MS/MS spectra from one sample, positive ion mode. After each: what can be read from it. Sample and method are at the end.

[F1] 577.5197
577.5172 100 precursor
83.0858 11 C6H11+
71.0857 10 C5H11+
95.0859 10 C7H11+
85.1014 10 C6H13+
121.1013 10 C9H13+
81.0700 9 C6H9+
239.2361 8
109.1013 8 C8H13+
223.8467 7
219.7935 7
57.0703 7 C4H9+
219.8418 6
89.9354 6
Assignment: Ion formula probably C37H69O4+.

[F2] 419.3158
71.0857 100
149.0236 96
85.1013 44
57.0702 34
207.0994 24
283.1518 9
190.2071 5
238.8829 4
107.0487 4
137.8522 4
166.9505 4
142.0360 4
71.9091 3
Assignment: Candidate ion formulas, none certain: C26H43O4+ (63% of fragment height). If right, neutral C26H42O4, [M+H]+. Assuming C26H43O4+: assigned ions: 149.0236 C8H5O3+, 85.1013 C6H13+, 71.0857 C5H11+, 57.0702 C4H9+. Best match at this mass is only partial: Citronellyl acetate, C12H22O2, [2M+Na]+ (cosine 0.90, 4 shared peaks).

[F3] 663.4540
495.2674 100 C30H40O4P+
551.3297 84 C34H48O4P+
607.3922 45 C38H56O4P+
439.2024 17 C26H32O4P+
663.4520 7 precursor
192.2344 4
245.1055 4
137.0805 3
188.8472 3
65.0496 3
Assignment: [M+H]+ of C42H63O4P, probably Tris(2,4-di-tert-butylphenyl)phosphate, CC(C)(C)c1ccc(OP(=O)(Oc2ccc(C(C)(C)C)cc2C(C)(C)C)Oc2ccc(C(C)(C)C)cc2C(C)(C)C)c(C(C)(C)C)c1.
Candidates for C42H63O4P [M+H]+, with the chance of each: Tris(2,4-di-tert-butylphenyl)phosphate, CC(C)(C)c1ccc(OP(=O)(Oc2ccc(C(C)(C)C)cc2C(C)(C)C)Oc2ccc(C(C)(C)C)cc2C(C)(C)C)c(C(C)(C)C)c1, p=0.80; tris(3,5-ditert-butylphenyl) phosphate, CC(C)(C)c1cc(OP(=O)(Oc2cc(C(C)(C)C)cc(C(C)(C)C)c2)Oc2cc(C(C)(C)C)cc(C(C)(C)C)c2)cc(C(C)(C)C)c1, p=0.04; something else, p=0.16

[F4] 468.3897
283.1756 100 C12H27O7+
89.0598 63
133.0862 63
177.1122 25
301.8017 7
394.0347 6
195.1232 6 C8H19O5+
143.8820 5
52.0069 5
Assignment: C24H54NO7+; most likely C24H50O7 as [M+NH4]+. No structure assigned.
Candidates for C24H50O7 [M+NH4]+, with the chance of each: Hexaethylene glycol monododecyl ether, CCCCCCCCCCCCOCCOCCOCCOCCOCCOCCO, p=0.38; CCCCCCCCCCC(C)OCCOCCOCCOCCOCCOCCO (in silico), p=0.05; something else, p=0.57

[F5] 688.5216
133.0859 100 C6H13O3+
89.0598 72 C4H9O2+
177.1127 23 C8H17O4+
532.9901 13
179.7901 12
59.0497 12 C3H7O+
226.0277 12
97.0639 10 C6H9O+
154.9821 10 C2H3O8+
221.1377 10 C10H21O5+
Assignment: [M+NH4]+ of C34H70O12; a weak lead is CCCCCCCCCCCCOCCOCCOCCOCCOCCOCCOCCOCCOCCOCCOCCO or something close to it.
Candidates for C34H70O12 [M+NH4]+, with the chance of each: CCCCCCCCCCCCOCCOCCOCCOCCOCCOCCOCCOCCOCCOCCOCCO, p=0.66; something else, p=0.34

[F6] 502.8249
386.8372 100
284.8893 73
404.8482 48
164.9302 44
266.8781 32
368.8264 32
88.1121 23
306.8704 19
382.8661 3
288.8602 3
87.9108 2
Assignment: Likely inorganic or metal-containing ion.

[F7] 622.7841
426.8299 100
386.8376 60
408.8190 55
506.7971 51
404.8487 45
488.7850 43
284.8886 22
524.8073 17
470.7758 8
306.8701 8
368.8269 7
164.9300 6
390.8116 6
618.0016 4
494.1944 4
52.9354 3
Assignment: Likely inorganic or metal-containing ion.

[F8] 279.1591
149.0235 100 C8H5O3+
57.0702 4
180.9040 2
Assignment: [M+H]+ of C16H22O4; a weak lead is Dibutyl phthalate, CCCCOC(=O)c1ccccc1C(=O)OCCCC or something close to it. Likely class: Benzene and substituted derivatives.
Candidates for C16H22O4 [M+H]+, with the chance of each: Dibutyl phthalate, CCCCOC(=O)c1ccccc1C(=O)OCCCC, p=0.67; Diisobutyl phthalate, CC(C)COC(=O)c1ccccc1C(=O)OCC(C)C, p=0.09; something else, p=0.24

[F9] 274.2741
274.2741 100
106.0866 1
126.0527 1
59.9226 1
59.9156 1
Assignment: Ion formula C16H36NO2+; adduct and structure open.

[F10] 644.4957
89.0600 100 C4H9O2+
133.0863 91 C6H13O3+
177.1124 39 C8H17O4+
459.2805 15 C20H43O11+
221.1392 12 C10H21O5+
51.9140 8
240.2715 8
64.9456 7
82.9587 7
55.9108 7
57.0651 6
Assignment: C32H70NO11+; most likely C32H66O11 as [M+NH4]+. No structure assigned. Likely class: Organooxygen compounds.
Candidates for C32H66O11 [M+NH4]+, with the chance of each: CCCCCCCCCCCCOCCOCCOCCOCCOCCOCCOCCOCCOCCOCCO, p=0.37; CC(C)CC(C)CC(CC(C)C)OCCOCCOCCOCCOCCOCCOCCOCCOCCOCCO, p=0.06; CCCCCCCCCCC(C)OCCOCCOCCOCCOCCOCCOCCOCCOCCOCCO (in silico), p=0.04; something else, p=0.53

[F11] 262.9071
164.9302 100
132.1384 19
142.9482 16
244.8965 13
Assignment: Likely inorganic or metal-containing ion.

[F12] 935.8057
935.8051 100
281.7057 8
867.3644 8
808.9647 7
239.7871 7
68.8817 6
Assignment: Ion formula C59H108NaO6+; adduct and structure open. Another ion of the same compound would help confirm this.

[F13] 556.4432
133.0861 100 C6H13O3+
89.0599 79 C4H9O2+
371.2270 56 C16H35O9+
177.1123 48 C8H17O4+
461.4293 7
377.0582 6
403.8479 6
82.0198 5
173.1317 5 C13H17+
371.1862 5
Assignment: Likely Octaethylene glycol monododecyl ether, CCCCCCCCCCCCOCCOCCOCCOCCOCCOCCOCCOCCO or a close isomer (C28H58O9, [M+NH4]+). Likely class: Organooxygen compounds.
Candidates for C28H58O9 [M+NH4]+, with the chance of each: Octaethylene glycol monododecyl ether, CCCCCCCCCCCCOCCOCCOCCOCCOCCOCCOCCOCCO, p=0.75; something else, p=0.25

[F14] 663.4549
495.2671 100 C30H40O4P+
551.3301 90 C34H48O4P+
607.3925 65 C38H56O4P+
439.2069 16
663.4498 8 precursor
492.8954 4
144.1457 4
301.0424 4
166.9328 4
307.9719 4
Assignment: [M+H]+ of C42H63O4P, probably Tris(2,4-di-tert-butylphenyl)phosphate, CC(C)(C)c1ccc(OP(=O)(Oc2ccc(C(C)(C)C)cc2C(C)(C)C)Oc2ccc(C(C)(C)C)cc2C(C)(C)C)c(C(C)(C)C)c1. Likely class: Organic phosphoric acids and derivatives.
Candidates for C42H63O4P [M+H]+, with the chance of each: Tris(2,4-di-tert-butylphenyl)phosphate, CC(C)(C)c1ccc(OP(=O)(Oc2ccc(C(C)(C)C)cc2C(C)(C)C)Oc2ccc(C(C)(C)C)cc2C(C)(C)C)c(C(C)(C)C)c1, p=0.80; tris(3,5-ditert-butylphenyl) phosphate, CC(C)(C)c1cc(OP(=O)(Oc2cc(C(C)(C)C)cc(C(C)(C)C)c2)Oc2cc(C(C)(C)C)cc(C(C)(C)C)c2)cc(C(C)(C)C)c1, p=0.04; something else, p=0.16

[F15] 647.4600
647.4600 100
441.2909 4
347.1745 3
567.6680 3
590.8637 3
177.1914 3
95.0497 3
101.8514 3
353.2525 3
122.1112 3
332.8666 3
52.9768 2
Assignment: Ion formula probably C42H64O3P+. This scan alone may not settle the call.

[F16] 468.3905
283.1753 100 C12H27O7+
133.0859 65
89.0599 50
177.1113 37
167.1313 5
71.0862 4 C5H11+
88.0625 4
Assignment: C24H54NO7+; most likely C24H50O7 as [M+NH4]+. No structure assigned.
Candidates for C24H50O7 [M+NH4]+, with the chance of each: Hexaethylene glycol monododecyl ether, CCCCCCCCCCCCOCCOCCOCCOCCOCCOCCO, p=0.15; CCCCCCCCCCC(C)OCCOCCOCCOCCOCCOCCO (in silico), p=0.05; CCCCCCCC(CCCC)OCCOCCOCCOCCOCCOCCO, p=0.04; something else, p=0.76

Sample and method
Organism or sample type: Homo sapiens
MS platform: Thermo Q Exactive Orbitrap
Extract: butanol-methanol (1:1)
Material: LNCaP AI cells
Strain: LNCaP AI
Method: positive polarity, reversed-phase C18
Run details: chromatography: Reversed phase; Acquity CSH C18 (100 x 2.1mm, 1.7um)
Data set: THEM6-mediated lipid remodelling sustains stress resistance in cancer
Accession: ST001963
